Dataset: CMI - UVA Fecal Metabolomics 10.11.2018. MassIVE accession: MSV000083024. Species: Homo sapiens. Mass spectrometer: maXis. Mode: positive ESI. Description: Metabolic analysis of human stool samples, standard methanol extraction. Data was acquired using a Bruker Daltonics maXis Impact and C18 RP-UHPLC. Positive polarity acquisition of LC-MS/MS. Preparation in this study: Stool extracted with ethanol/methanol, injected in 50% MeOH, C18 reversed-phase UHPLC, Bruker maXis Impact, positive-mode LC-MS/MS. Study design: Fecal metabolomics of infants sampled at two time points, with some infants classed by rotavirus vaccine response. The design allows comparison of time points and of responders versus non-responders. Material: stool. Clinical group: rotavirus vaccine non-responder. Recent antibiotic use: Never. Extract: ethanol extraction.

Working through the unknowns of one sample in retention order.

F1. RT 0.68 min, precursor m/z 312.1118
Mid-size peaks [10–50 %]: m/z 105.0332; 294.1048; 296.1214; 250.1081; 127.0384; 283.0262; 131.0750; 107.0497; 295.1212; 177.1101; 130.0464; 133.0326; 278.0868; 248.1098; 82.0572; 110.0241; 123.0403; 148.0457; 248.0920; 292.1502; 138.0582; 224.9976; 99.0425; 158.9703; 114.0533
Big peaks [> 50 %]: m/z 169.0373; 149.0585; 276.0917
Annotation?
Losses from the precursor: 2 H2O to 276.0917. Fragments with one fitting formula: 110.0241 C5H4NO2+, 107.0497 C7H7O+. Tentative formulas, best first: C13H19N3O4P+ (score 0.11, explains 47%).

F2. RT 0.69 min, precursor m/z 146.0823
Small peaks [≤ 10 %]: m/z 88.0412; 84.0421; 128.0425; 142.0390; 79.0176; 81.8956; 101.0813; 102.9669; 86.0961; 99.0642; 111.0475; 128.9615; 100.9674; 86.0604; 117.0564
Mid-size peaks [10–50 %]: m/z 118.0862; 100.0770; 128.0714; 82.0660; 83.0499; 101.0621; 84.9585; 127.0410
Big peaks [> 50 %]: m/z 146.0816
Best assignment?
Likely formula C6H11NO3 ([M+H]+, ion C6H12NO3+). This scan alone may not settle the call. (p = 0.72).
Peak formulas, by exact mass: 146.0816: C6H12NO3+ precursor; 128.0714: C6H10NO2+ loss of H2O; 118.0862: C5H12NO2+ loss of CO; 100.0770: C5H10NO+ loss of CH2O2; 86.0604: C4H8NO+ loss of C2H4O2; 83.0499: C5H7O+ loss of CH5NO2; 82.0660: C5H8N+ loss of CH2O2 + H2O; 79.0176: C5H3O+ loss of CH9NO2

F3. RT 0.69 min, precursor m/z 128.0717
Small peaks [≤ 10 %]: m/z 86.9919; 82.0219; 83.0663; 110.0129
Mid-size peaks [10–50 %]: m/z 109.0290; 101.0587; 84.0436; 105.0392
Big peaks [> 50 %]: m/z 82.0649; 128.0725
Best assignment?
Ion formula C6H10NO2+; adduct and structure open. This scan alone may not settle the call. (p = 0.90).
Chance of each structure for C6H9NO2 [M+H]+: 4-Methylene-proline, C=C1CNC(C(=O)O)C1: 0.04; 2,3,4,5-tetrahydropyridine-2-carboxylic acid, O=C(O)C1CCCC=N1: 0.04; 5-methyl-2,3-dihydro-1H-pyrrole-2-carboxylic acid, CC1=CCC(C(=O)O)N1: 0.03; none of these: 0.89
Peak formulas, by exact mass: 128.0725: C6H10NO2+ precursor; 82.0649: C5H8N+ loss of CH2O2

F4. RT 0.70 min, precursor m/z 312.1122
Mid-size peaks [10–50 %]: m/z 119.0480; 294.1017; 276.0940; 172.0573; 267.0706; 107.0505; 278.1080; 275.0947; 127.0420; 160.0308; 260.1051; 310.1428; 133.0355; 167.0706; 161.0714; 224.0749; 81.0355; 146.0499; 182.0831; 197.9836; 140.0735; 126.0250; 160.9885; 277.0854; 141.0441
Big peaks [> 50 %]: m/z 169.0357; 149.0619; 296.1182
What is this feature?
Losses from the precursor: H2O to 294.1017.

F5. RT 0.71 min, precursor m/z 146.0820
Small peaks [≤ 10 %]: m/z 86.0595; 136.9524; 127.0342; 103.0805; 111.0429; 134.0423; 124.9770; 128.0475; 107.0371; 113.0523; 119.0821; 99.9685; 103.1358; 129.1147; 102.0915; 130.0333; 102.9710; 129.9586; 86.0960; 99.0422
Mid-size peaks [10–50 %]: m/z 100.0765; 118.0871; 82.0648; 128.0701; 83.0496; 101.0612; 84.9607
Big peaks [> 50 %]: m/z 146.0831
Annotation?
Likely formula C6H11NO3 ([M+H]+, ion C6H12NO3+). This scan alone may not settle the call. (p = 0.72).
Peak formulas, by exact mass: 146.0831: C6H12NO3+ precursor; 118.0871: C5H12NO2+ loss of CO; 102.0915: C5H12NO+ loss of CO2; 100.0765: C5H10NO+ loss of CH2O2; 86.0595: C4H8NO+ loss of C2H4O2; 83.0496: C5H7O+ loss of CH5NO2; 82.0648: C5H8N+ loss of CH2O2 + H2O

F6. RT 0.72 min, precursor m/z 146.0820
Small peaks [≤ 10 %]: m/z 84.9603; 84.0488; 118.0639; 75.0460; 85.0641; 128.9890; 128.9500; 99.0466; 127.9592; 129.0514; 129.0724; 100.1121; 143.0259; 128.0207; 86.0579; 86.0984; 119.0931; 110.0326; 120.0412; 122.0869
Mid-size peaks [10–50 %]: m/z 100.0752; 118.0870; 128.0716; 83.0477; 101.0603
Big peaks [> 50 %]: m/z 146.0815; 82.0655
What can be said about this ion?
Likely formula C6H11NO3 ([M+H]+, ion C6H12NO3+). This scan alone may not settle the call. (p = 0.72).
Peak formulas, by exact mass: 146.0815: C6H12NO3+ precursor; 128.0716: C6H10NO2+ loss of H2O; 118.0870: C5H12NO2+ loss of CO; 101.0603: C5H9O2+ loss of CH3NO; 100.0752: C5H10NO+ loss of CH2O2; 82.0655: C5H8N+ loss of CH2O2 + H2O

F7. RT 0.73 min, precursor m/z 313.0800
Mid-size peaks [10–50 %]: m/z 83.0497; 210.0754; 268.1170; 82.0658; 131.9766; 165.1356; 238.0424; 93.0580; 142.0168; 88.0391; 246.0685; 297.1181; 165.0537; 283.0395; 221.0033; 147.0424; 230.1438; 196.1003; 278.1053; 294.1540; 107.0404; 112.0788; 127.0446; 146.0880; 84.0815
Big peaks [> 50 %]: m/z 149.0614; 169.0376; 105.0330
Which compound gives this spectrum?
Fragments with one fitting formula: 88.0391 C3H6NO2+, 84.0815 C5H10N+, 83.0497 C5H7O+, 82.0658 C5H8N+.

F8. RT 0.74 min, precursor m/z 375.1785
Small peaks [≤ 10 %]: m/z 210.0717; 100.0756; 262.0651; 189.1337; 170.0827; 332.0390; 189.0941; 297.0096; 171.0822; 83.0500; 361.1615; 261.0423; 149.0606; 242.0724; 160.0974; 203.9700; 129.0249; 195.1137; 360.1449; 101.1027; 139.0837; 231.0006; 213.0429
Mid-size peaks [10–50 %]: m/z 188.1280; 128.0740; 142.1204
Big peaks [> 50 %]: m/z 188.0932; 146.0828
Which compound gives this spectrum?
Tentative composition C16H27N2O8+. (p = 0.79).
Peak formulas, by exact mass: 361.1615: C15H25N2O8+ loss of CH2; 195.1137: C10H15N2O2+; 188.1280: C9H18NO3+; 188.0932: C8H14NO4+; 171.0822: C12H11O+; 170.0827: C8H12NO3+; 160.0974: C7H14NO3+; 149.0606: C9H9O2+; 146.0828: C6H12NO3+; 100.0756: C5H10NO+; 83.0500: C5H7O+

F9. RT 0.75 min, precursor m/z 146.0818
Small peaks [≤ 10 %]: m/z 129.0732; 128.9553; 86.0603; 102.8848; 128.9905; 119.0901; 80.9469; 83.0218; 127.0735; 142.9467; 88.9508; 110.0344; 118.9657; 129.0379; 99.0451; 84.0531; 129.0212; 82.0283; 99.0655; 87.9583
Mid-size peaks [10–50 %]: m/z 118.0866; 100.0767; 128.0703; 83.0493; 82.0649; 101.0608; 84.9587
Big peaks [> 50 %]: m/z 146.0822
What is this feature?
Likely formula C6H11NO3 ([M+H]+, ion C6H12NO3+). (p = 0.74).
Peak formulas, by exact mass: 146.0822: C6H12NO3+ precursor; 128.0703: C6H10NO2+ loss of H2O; 118.0866: C5H12NO2+ loss of CO; 101.0608: C5H9O2+ loss of CH3NO; 100.0767: C5H10NO+ loss of CH2O2; 99.0451: C5H7O2+ loss of CH5NO; 86.0603: C4H8NO+ loss of C2H4O2; 83.0493: C5H7O+ loss of CH5NO2; 82.0649: C5H8N+ loss of CH2O2 + H2O

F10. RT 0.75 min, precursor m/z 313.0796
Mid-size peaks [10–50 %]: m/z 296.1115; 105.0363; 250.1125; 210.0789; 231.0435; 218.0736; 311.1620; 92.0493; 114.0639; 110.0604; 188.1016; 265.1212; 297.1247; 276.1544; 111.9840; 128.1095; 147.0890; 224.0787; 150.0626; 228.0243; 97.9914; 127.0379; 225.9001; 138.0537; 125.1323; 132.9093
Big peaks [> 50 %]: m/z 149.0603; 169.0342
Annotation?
Fragments with one fitting formula: 92.0493 C6H6N+.

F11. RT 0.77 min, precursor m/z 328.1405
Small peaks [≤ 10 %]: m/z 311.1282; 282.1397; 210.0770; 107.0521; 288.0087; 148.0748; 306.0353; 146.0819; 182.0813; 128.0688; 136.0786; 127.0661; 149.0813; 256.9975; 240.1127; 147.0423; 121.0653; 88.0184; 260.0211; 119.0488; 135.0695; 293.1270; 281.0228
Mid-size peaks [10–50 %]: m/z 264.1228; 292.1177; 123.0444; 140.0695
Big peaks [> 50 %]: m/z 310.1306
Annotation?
Likely formula C15H21NO7 ([M+H]+, ion C15H22NO7+). (p = 0.76).
Peak formulas, by exact mass: 310.1306: C15H20NO6+ loss of H2O; 210.0770: C10H12NO4+; 182.0813: C9H12NO3+; 149.0813: C6H13O4+; 146.0819: C6H12NO3+; 123.0444: C7H7O2+; 121.0653: C8H9O+; 119.0488: C8H7O+

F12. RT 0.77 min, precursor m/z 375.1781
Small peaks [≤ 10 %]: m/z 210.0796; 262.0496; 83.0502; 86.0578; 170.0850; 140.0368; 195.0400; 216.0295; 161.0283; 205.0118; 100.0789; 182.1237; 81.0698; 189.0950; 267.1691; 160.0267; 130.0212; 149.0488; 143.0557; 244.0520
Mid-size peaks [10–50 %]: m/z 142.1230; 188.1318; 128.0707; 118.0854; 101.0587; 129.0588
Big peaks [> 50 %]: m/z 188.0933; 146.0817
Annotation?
Tentative composition C16H27N2O8+. (p = 0.57).
Peak formulas, by exact mass: 195.0400: C8H7N2O4+; 188.1318: C12H16N2+•; 188.0933: C8H14NO4+; 146.0817: C6H12NO3+; 142.1230: C8H16NO+; 129.0588: C9H7N+•; 128.0707: C6H10NO2+; 83.0502: C5H7O+; 81.0698: C6H9+

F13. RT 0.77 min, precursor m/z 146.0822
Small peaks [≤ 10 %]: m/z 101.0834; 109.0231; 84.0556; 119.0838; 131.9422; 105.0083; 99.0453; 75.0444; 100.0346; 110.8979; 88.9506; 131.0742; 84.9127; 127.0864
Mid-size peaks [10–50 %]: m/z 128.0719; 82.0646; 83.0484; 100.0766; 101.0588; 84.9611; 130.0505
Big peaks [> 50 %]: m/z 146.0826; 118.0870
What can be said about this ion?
Likely formula C6H11NO3 ([M+H]+, ion C6H12NO3+). This scan alone may not settle the call. (p = 0.70).
Peak formulas, by exact mass: 146.0826: C6H12NO3+ precursor; 130.0505: C5H8NO3+ loss of CH4; 128.0719: C6H10NO2+ loss of H2O; 118.0870: C5H12NO2+ loss of CO; 100.0766: C5H10NO+ loss of CH2O2; 99.0453: C5H7O2+ loss of CH5NO; 82.0646: C5H8N+ loss of CH2O2 + H2O; 75.0444: C3H7O2+ loss of C3H5NO

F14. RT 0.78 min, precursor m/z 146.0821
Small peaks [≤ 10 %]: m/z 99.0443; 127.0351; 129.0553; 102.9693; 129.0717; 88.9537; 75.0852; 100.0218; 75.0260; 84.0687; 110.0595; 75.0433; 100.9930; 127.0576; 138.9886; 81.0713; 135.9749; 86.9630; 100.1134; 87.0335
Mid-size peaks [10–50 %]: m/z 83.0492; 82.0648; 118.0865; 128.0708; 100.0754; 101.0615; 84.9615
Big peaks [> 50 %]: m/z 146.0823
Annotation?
Likely formula C6H11NO3 ([M+H]+, ion C6H12NO3+). (p = 0.74).
Peak formulas, by exact mass: 146.0823: C6H12NO3+ precursor; 129.0553: C6H9O3+ loss of NH3; 128.0708: C6H10NO2+ loss of H2O; 118.0865: C5H12NO2+ loss of CO; 100.0754: C5H10NO+ loss of CH2O2; 99.0443: C5H7O2+ loss of CH5NO; 83.0492: C5H7O+ loss of CH5NO2; 82.0648: C5H8N+ loss of CH2O2 + H2O

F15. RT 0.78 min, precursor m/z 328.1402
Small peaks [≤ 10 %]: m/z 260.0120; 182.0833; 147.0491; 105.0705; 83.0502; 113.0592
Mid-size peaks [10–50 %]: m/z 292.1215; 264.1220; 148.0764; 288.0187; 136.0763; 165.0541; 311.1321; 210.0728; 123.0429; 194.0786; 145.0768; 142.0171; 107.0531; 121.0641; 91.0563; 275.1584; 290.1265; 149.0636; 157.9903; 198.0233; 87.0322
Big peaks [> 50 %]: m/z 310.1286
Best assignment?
Ion formula C15H22NO7+; adduct and structure open.

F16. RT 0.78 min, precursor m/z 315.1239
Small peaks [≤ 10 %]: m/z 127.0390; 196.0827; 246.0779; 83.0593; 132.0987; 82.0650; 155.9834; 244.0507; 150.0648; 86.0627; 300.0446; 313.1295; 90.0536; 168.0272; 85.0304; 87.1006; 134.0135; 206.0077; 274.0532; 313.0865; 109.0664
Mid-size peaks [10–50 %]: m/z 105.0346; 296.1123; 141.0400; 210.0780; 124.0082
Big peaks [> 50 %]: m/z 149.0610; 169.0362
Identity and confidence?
Tentatively Diethylene glycol dibenzoate, O=C(OCCOCCOC(=O)c1ccccc1)c1ccccc1 or a related isomer (C18H18O5, [M+H]+). Much of the strong signal is not assigned to this ion.

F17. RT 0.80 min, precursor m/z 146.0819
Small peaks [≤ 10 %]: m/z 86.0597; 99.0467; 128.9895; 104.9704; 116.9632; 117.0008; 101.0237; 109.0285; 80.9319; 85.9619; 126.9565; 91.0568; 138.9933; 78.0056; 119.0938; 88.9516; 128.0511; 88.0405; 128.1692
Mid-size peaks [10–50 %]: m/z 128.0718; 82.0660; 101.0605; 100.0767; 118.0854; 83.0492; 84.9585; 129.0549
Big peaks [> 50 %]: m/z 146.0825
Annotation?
Likely formula C6H11NO3 ([M+H]+, ion C6H12NO3+). (p = 0.74).
Peak formulas, by exact mass: 146.0825: C6H12NO3+ precursor; 129.0549: C6H9O3+ loss of NH3; 128.0718: C6H10NO2+ loss of H2O; 101.0605: C5H9O2+ loss of CH3NO; 101.0237: C4H5O3+ loss of C2H7N; 100.0767: C5H10NO+ loss of CH2O2; 86.0597: C4H8NO+ loss of C2H4O2; 83.0492: C5H7O+ loss of CH5NO2; 82.0660: C5H8N+ loss of CH2O2 + H2O

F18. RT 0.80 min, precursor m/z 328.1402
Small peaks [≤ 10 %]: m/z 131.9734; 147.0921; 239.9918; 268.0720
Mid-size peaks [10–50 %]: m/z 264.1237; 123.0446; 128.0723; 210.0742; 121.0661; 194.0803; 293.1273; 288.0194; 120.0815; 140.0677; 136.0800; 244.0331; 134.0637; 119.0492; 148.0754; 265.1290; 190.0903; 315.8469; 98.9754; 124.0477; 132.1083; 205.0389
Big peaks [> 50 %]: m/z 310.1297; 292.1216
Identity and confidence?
Ion formula C15H22NO7+; adduct and structure open.

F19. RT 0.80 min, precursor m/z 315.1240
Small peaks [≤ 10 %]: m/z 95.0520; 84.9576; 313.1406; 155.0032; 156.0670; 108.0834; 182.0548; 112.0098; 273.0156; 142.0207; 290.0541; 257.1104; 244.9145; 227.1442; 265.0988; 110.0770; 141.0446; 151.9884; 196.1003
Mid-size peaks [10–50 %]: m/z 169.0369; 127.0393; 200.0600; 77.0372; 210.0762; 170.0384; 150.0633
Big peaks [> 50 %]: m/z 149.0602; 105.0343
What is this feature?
[M+H]+ of C18H18O5; probably Diethylene glycol dibenzoate, O=C(OCCOCCOC(=O)c1ccccc1)c1ccccc1 or a near isomer. Class: Benzene and substituted derivatives. (p = 0.75).
Chance of each structure for C18H18O5 [M+H]+: Diethylene glycol dibenzoate, O=C(OCCOCCOC(=O)c1ccccc1)c1ccccc1: 0.43; 2-[2-(2-benzoyloxyethoxy)ethyl]benzoic acid, O=C(OCCOCCc1ccccc1C(=O)O)c1ccccc1: 0.05; none of these: 0.52
Peak formulas, by exact mass: 227.1442: C16H19O+ loss of C2O4; 149.0602: C9H9O2+; 127.0393: C6H7O3+; 105.0343: C7H5O+
